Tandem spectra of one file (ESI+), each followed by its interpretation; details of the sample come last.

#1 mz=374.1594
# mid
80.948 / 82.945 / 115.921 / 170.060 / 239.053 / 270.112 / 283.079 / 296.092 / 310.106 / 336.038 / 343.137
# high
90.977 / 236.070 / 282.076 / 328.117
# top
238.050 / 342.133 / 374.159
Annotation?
Ion C20H24NO6+, likely [M+H]+ of C20H23NO6; structure open. Elutes at 3.0 min.

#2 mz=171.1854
# low
72.045 / 88.953 / 107.951 / 109.101 / 131.930 / 149.940
# mid
72.081 [C4H10N+ (C6H13N lost)] / 86.097 [C5H12N+ (C5H11N lost)] / 89.071 / 101.116 / 113.107 [C6H13N2+ (C4H10 lost)] / 128.143 [C8H18N+ (C2H5N lost)] / 130.966 / 143.149 / 148.977 / 171.185 [C10H23N2+ (precursor)]
# top
100.112 [C6H14N+ (C4H9N lost)] / 142.146
What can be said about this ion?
Ion C10H23N2+, likely [M+H]+ of C10H22N2; structure open. Confidence 0.89. Elutes at 3.0 min.
Structure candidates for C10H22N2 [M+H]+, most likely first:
N,N,N',N'-tetraethylethene-1,2-diamine, CCN(C=CN(CC)CC)CC, p=17%
not listed, p=83%

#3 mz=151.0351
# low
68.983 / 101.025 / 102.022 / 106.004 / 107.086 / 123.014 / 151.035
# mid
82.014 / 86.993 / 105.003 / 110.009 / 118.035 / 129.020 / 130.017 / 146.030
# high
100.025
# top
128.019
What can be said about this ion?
Reads as magnesium adduct ion (MgC5H7N2O2+). Confidence 0.79. Elutes at 3.0 min.

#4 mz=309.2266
# low
60.053 / 90.900 / 106.951 / 154.062 / 157.136 / 164.920 / 174.938 / 181.023 / 224.114 / 299.695
# mid
57.034 [C3H5O+] / 80.948 / 90.977 / 96.922 / 117.091 [C6H13O2+ (C9H20O4 lost)] / 238.086 / 282.076
# top
59.050 [C3H7O+]
What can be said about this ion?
Tentatively PPG (5), CC(O)COC(C)COC(C)COC(C)COC(C)CO or a related isomer (C15H32O6, [M+H]+). Likely class: Organooxygen compounds. A better scan would help confirm this. Confidence 0.60. Elutes at 3.1 min.
Structure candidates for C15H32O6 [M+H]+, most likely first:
PPG (5), CC(O)COC(C)COC(C)COC(C)COC(C)CO, p=41%
CC(O)COCC(C)OC(C)COCC(C)OC(C)CO, p=4%
CC(O)CC(C)(C)OOC(C)(C)OOC(C)(C)CC(C)O, p=4%
1,2,3-Tris((1-ethoxy)ethoxy)propane, CCOC(C)OCC(COC(C)OCC)OC(C)OCC, p=3%
2-[2,3-bis(1-hydroxypropan-2-yloxy)hexoxy]propan-1-ol, CCCC(OC(C)CO)C(COC(C)CO)OC(C)CO, p=3%
not listed, p=45%

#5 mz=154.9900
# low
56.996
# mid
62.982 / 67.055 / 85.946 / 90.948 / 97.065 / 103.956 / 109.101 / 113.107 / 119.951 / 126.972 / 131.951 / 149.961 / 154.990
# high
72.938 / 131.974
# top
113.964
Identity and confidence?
Reads as iron adduct ion (FeC4H7N2O+). Confidence 0.94. Elutes at 3.1 min.

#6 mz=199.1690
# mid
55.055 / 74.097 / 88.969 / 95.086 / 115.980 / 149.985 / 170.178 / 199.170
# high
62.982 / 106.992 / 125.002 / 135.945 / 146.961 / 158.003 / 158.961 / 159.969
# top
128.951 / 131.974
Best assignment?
Ion C12H23O2+, likely [M+H]+ of C12H22O2; structure open. Some main peaks are unassigned, so the spectrum may be mixed. Elutes at 3.1 min.

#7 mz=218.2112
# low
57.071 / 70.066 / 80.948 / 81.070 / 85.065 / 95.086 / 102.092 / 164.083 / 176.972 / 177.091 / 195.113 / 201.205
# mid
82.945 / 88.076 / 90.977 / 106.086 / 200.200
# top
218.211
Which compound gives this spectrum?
Composition C12H28NO2+; not identified further. Elutes at 3.1 min.

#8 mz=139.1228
# low
70.942 / 81.034 / 81.070 [C6H9+ (C2H6N2 lost)] / 95.086 [C7H11+ (CH4N2 lost)] / 125.107 [C7H13N2+ (CH2 lost)] / 129.979
# mid
56.965 / 70.066 [C4H8N+ (C4H7N lost)] / 72.938 / 96.081 [C6H10N+ (C2H5N lost)] / 97.076 [C5H9N2+ (C3H6 lost)] / 98.097 [C6H12N+ (C2H3N lost)] / 111.092 [C6H11N2+ (C2H4 lost)] / 111.968 / 113.964 / 116.972
# high
74.097 [C4H12N+ (C4H3N lost)]
# top
139.123 [C8H15N2+ (precursor)]
Annotation?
Ion formula probably C8H15N2+. This spectrum alone may not be enough to confirm it. Confidence 0.73. Elutes at 3.1 min.

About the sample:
Acquired on: Q Exactive
Run type: pooled QC
Study: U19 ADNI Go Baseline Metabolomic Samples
